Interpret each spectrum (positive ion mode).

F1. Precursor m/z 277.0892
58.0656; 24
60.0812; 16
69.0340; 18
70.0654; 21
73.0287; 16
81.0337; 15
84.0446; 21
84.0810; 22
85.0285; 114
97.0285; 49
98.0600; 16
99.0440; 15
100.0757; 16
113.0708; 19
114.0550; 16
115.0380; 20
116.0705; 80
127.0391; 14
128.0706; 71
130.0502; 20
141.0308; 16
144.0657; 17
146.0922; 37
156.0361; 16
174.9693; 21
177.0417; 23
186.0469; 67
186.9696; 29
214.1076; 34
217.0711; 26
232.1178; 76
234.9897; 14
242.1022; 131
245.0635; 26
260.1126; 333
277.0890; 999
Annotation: Ion formula C9H18NaO8+; adduct and structure open. This scan alone may not settle the call. Retention time: 0.3 min.

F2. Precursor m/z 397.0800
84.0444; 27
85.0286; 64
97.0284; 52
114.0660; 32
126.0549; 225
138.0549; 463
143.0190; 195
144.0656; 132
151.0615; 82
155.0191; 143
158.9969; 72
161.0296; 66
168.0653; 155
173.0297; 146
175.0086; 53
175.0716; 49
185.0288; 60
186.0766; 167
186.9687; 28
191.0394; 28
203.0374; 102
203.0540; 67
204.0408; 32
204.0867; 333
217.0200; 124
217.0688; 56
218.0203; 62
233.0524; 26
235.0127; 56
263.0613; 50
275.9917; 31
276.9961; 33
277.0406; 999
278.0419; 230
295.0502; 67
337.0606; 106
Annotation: Small ions: 144.0656 C6H10NO3+, 85.0286 C4H5O2+. No confident formula. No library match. Retention time: 0.3 min.

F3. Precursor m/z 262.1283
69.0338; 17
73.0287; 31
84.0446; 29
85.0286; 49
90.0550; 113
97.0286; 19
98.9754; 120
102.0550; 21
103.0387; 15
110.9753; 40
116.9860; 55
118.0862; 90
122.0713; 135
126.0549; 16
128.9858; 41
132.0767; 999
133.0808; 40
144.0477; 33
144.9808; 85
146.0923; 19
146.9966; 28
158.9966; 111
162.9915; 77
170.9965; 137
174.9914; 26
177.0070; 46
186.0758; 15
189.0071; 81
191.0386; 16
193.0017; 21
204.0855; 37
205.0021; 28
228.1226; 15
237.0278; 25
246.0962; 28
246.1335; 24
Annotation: Ion formula C11H20NO6+; adduct and structure open. This scan alone may not settle the call. Retention time: 0.3 min.

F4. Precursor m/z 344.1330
69.0339; 72 "C4H5O+"
85.0286; 126 "C4H5O2+"
89.0598; 129 "C4H9O2+"
97.0285; 129 "C5H5O2+"
105.0335; 246 "C7H5O+"
107.0491; 81 "C7H7O+"
119.0493; 53 "C8H7O+"
123.0441; 110 "C7H7O2+"
127.0391; 148 "C6H7O3+"
133.0860; 62 "C6H13O3+"
136.0757; 282 "C8H10NO+"
143.0579; 49
144.0656; 80 "C6H10NO3+"
147.0440; 86 "C9H7O2+"
148.0757; 286 "C9H10NO+"
150.0549; 98 "C8H8NO2+"
161.0686; 50
163.0753; 320 "C10H11O2+"
165.0547; 328 "C9H9O3+"
165.1019; 63
181.0977; 53
182.0810; 292 "C9H12NO3+"
183.0849; 49
183.1127; 260
194.0809; 125 "C10H12NO3+"
260.0916; 70 "C14H14NO4+ loss of CH8O4"
262.1075; 43 "C14H16NO4+ loss of CH6O4"
280.1175; 431 "C14H18NO5+ loss of CH2O2 + H2O"
281.1209; 75
298.1282; 51 "C14H20NO6+ loss of CH2O2"
308.1122; 634 "C15H18NO6+ loss of 2 H2O"
309.1144; 100
326.1231; 999 "C15H20NO7+ loss of H2O"
327.1251; 190
327.2011; 52
344.1325; 45 "C15H22NO8+ precursor"
Annotation: [M+H]+ of C15H21NO8; a weak lead is N-Fructosyl tyrosine, O=C(O)C(Cc1ccc(O)cc1)NCC1(O)OC(CO)C(O)C1O or something close to it. Likely class: Carboxylic acids and derivatives. Estimated probability 0.66. Retention time: 0.4 min.
Ranked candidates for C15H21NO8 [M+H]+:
N-(1-deoxy-fructopyranos-1-yl)-tyrosine betaine, O=C(O)C(Cc1ccc(O)cc1)NCC1(O)OCC(O)C(O)C1O: 17%
N-Fructosyl tyrosine, O=C(O)C(Cc1ccc(O)cc1)NCC1(O)OC(CO)C(O)C1O: 9%
not listed: 74%

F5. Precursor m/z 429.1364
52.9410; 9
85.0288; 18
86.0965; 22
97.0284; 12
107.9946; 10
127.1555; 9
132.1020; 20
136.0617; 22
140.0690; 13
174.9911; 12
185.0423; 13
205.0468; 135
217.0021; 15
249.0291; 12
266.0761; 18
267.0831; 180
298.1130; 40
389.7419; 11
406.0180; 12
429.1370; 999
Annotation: Precursor loses C6H10O5 to 267.0831. Small ions: 86.0965 C5H12N+, 85.0288 C4H5O2+. No confident formula. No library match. Retention time: 0.4 min.

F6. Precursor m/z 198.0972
55.0183; 53 "C3H3O+"
56.9652; 53
69.0339; 115 "C4H5O+"
69.0703; 61 "C5H9+"
73.0286; 73 "C3H5O2+"
74.0967; 115 "C4H12N+"
85.0285; 999 "C4H5O2+"
86.0356; 97
87.0442; 48 "C4H7O2+"
95.0492; 50
97.0284; 135 "C5H5O2+"
99.0441; 78 "C5H7O2+ loss of CH9NO4"
109.0398; 57
111.0553; 199
112.0392; 55 "C5H6NO2+ loss of CH10O4"
114.0663; 194
126.0220; 53
127.0390; 566 "C6H7O3+ loss of H9NO3"
128.0454; 142
137.0708; 49
144.9975; 81
145.0496; 511 "C6H9O4+ loss of 2 H2O + NH3"
152.0708; 99
154.0497; 69
155.0816; 112
156.0642; 154
162.0549; 72
163.0605; 71 "C6H11O5+ loss of H2O + NH3"
163.0867; 107
170.0675; 94
171.0878; 621
174.9916; 158
180.0655; 121
180.0879; 64
181.0975; 350
193.0019; 98
Annotation: Ion formula probably C6H16NO6+. Estimated probability 0.86. Retention time: 0.4 min.

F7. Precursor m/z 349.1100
57.0340; 20 "C3H5O+"
61.0288; 15 "C2H5O2+"
69.0338; 19 "C4H5O+"
73.0287; 57 "C3H5O2+"
85.0286; 60 "C4H5O2+"
97.0285; 33 "C5H5O2+"
115.0388; 11 "C5H7O3+"
126.0554; 18
127.0390; 35 "C6H7O3+"
138.0549; 19
143.0191; 25 "C2H7O7+"
145.0498; 18 "C6H9O4+"
155.0189; 12 "C3H7O7+"
156.0766; 11
160.0117; 14
169.0356; 21
173.0293; 10 "C3H9O8+"
183.0497; 13 "C5H11O7+"
184.0446; 17
187.1077; 28
191.0390; 11
192.0551; 11
200.0438; 19
203.0532; 179 "C6H12NaO6+"
211.0285; 15
230.0513; 29
235.0660; 11
240.0676; 20
242.0508; 18
245.0509; 18 "C6H13O10+"
249.0707; 40
250.0732; 14
258.0749; 18
259.0781; 14 "C9H16NaO7+ loss of C3H6O3"
263.0615; 11
349.1107; 999 "C12H22NaO10+ precursor"
Annotation: Ion formula probably C12H22NaO10+. Estimated probability 0.86. Retention time: 0.3 min.
Ranked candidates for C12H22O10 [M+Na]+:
Neohesperidose, CC1OC(OC2C(O)OC(CO)C(O)C2O)C(O)C(O)C1O: 33%
Robinose, CC1OC(OCC2OC(O)C(O)C(O)C2O)C(O)C(O)C1O: 4%
CC1OC(OC2OC(CO)C(O)C(O)C2O)C(O)C(O)C1O: 4%
not listed: 59%

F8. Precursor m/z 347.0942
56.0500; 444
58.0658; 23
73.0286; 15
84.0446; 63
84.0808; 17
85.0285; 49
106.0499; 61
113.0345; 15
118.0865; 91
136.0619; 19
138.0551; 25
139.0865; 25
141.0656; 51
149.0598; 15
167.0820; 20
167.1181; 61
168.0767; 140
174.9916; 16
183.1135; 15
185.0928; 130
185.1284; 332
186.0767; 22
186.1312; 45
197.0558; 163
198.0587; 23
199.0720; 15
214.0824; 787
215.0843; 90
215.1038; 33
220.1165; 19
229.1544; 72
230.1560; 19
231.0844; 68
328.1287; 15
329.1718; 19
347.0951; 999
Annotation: Ion formula probably C12H20NaO10+. This scan alone may not settle the call. Retention time: 0.4 min.

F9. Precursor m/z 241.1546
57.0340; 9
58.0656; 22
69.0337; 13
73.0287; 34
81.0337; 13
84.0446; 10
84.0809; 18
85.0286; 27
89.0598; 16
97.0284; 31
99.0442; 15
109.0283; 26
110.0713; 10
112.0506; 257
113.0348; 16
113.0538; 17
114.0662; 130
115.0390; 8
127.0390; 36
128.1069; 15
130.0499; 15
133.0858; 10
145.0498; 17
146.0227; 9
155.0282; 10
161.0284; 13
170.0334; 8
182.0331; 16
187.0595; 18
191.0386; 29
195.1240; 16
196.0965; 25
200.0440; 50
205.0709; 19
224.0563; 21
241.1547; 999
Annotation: Ion formula probably C12H21N2O3+. This scan alone may not settle the call. Retention time: 0.3 min.

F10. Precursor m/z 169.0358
55.0296; 7
56.9652; 7
70.0403; 13
83.0604; 7
84.9599; 7
96.0444; 27
98.0349; 21 "C3H4N3O+ loss of C2HNO2"
99.0189; 14 "C3H3N2O2+ loss of C2H2N2O"
100.0756; 9
109.0286; 15
109.0650; 9
110.0602; 9
119.0177; 7
122.0601; 11
123.0804; 8
124.0394; 59
125.0180; 8
126.0299; 151 "C4H4N3O2+ loss of HNCO"
126.0549; 65
128.9508; 10
130.9821; 10
138.0548; 22
141.0407; 198 "C4H5N4O2+ loss of CO"
141.0541; 27
144.0405; 11
144.9975; 28
146.9612; 6
146.9937; 11
150.0187; 48
150.0550; 44
151.0864; 17
152.0091; 62
152.0344; 7
152.0707; 25
155.0576; 17
169.0357; 999 "C5H5N4O3+ precursor"
Annotation: [M+H]+ of C5H4N4O3; best candidate, uncertain: Uric acid, O=c1[nH]c(=O)c2[nH]c(O)nc2[nH]1. Estimated probability 0.51. Retention time: 0.4 min.
Ranked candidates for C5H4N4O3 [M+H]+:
Uric acid, O=c1[nH]c(=O)c2[nH]c(O)nc2[nH]1: 51%
2,4-dihydro-1H-pyrazolo[4,3-d]pyrimidine-3,5,7-trione, O=c1[nH]c(=O)c2[nH][nH]c(=O)c2[nH]1: 4%
not listed: 45%

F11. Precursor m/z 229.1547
58.0656; 13 "C3H8N+"
60.0812; 33 "C3H10N+ protonated trimethylamine"
70.0654; 72 "C4H8N+ pyrrolinium (proline/pyrrolidine immonium)"
85.0285; 6 "C4H5O2+"
114.0550; 11 "C5H8NO2+"
114.0662; 13
124.0757; 18 "C7H10NO+"
142.0863; 131 "C7H12NO2+ loss of C4H9NO"
143.0899; 9
170.0812; 13 "C8H12NO3+ loss of C3H9N"
229.1547; 999 "C11H21N2O3+ precursor"
Annotation: Likely Tmap, CC(C(=O)N1CCCC1C(=O)[O-])[N+](C)(C)C (C11H21N2O3, [M]+). Likely class: Carboxylic acids and derivatives. Estimated probability 0.71. Retention time: 0.3 min.
Ranked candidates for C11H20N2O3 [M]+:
Tmap, CC(C(=O)N1CCCC1C(=O)[O-])[N+](C)(C)C: 71%
not listed: 29%

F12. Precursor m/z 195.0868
56.9653; 79
57.0341; 75 "C3H5O+"
69.0339; 473 "C4H5O+"
70.0656; 82
73.0287; 215 "C3H5O2+"
85.0286; 263 "C4H5O2+"
87.0442; 298 "C4H7O2+"
89.0598; 999 "C4H9O2+"
90.0631; 52
103.0391; 669 "C4H7O3+ loss of C3H8O3"
107.0702; 59 "C4H11O3+ loss of C3H4O3"
110.0601; 53
113.0594; 70 "C6H9O2+ loss of CH6O4"
121.0397; 358
130.0865; 55
130.9818; 97
131.0013; 73
133.0859; 209 "C6H13O3+ loss of CH2O3"
135.0440; 160
138.0661; 176
144.9974; 144
146.9962; 55
149.0121; 183
150.0554; 106
150.0914; 95
152.0708; 80
168.0657; 65
171.0130; 103
172.9923; 185
173.0285; 144
176.1069; 88
177.0079; 88
177.1015; 137
178.0504; 72
178.0860; 240
195.0874; 581 "C7H15O6+ precursor"
Annotation: Ion formula probably C7H15O6+. Estimated probability 0.86. Retention time: 0.4 min.
Ranked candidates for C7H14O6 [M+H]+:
Methyl beta-galactoside, COC1OC(CO)C(O)C(O)C1O: 35%
3,5-bis(hydroxymethyl)-2-methoxyoxolane-3,4-diol, COC1OC(CO)C(O)C1(O)CO: 5%
methyl alpha-fructofuranoside, COC1(CO)OC(CO)C(O)C1O: 5%
not listed: 55%

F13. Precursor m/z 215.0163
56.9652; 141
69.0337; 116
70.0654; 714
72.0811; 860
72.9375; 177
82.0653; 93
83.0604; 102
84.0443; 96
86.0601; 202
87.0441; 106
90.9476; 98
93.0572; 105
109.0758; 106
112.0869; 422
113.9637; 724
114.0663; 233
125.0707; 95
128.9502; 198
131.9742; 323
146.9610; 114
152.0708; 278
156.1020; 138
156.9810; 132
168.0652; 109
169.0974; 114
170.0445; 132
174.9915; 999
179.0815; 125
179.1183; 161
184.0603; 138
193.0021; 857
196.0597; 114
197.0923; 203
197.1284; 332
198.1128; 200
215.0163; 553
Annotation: Small ions: 87.0441 C4H7O2+. No confident formula. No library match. Retention time: 0.4 min.

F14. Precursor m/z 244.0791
70.0655; 21 "C4H8N+"
73.0287; 21 "C3H5O2+"
83.0605; 235
84.0446; 24 "C4H6NO+"
85.0285; 25 "C4H5O2+"
97.0285; 10
104.1071; 12
112.0396; 9
112.0507; 8
112.0870; 12
115.0866; 8
116.0707; 9
124.0369; 33 "C4H7NNaO2+"
125.0346; 10
127.0394; 8
143.0190; 11
143.0316; 29 "C4H8NaO4+"
146.0502; 14
148.0368; 14
155.0188; 10
155.0563; 12
155.0807; 8
157.0974; 8
158.0813; 16 "C7H12NO3+ loss of CH3NaO3"
161.0295; 9
170.0814; 14 "C8H12NO3+ loss of H3NaO3"
181.0606; 11
183.0503; 9
191.0452; 12
203.0527; 303 "C6H12NaO6+ loss of C2H3N"
204.0561; 28
209.0561; 14
226.0687; 206 "C8H13NNaO5+ loss of H2O"
227.0713; 24
227.1028; 8
244.0791; 999 "C8H15NNaO6+ precursor"
Annotation: Ion formula probably C8H15NNaO6+. Estimated probability 0.86. Retention time: 0.3 min.

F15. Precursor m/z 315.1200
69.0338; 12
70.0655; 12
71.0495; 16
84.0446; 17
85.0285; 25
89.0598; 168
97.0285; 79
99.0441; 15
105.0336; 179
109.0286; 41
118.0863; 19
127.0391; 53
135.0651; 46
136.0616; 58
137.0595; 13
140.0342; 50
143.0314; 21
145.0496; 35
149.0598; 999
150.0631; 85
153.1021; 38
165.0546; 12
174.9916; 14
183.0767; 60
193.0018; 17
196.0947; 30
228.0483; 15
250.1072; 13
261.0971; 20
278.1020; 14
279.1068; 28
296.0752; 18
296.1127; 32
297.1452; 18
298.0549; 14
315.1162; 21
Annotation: Small ions: 140.0342 C6H6NO3+, 127.0391 C6H7O3+, 97.0285 C5H5O2+, 89.0598 C4H9O2+. Often a marker: 89.0598 (polyethylene glycol unit); isomers are possible. No confident formula. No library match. Retention time: 0.4 min.

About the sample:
Source: Homo sapiens
MS platform: Q Exactive
Material: feces
Time: day 1
Method: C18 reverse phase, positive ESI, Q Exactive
Extract: ethanol-water (9:1)
MassIVE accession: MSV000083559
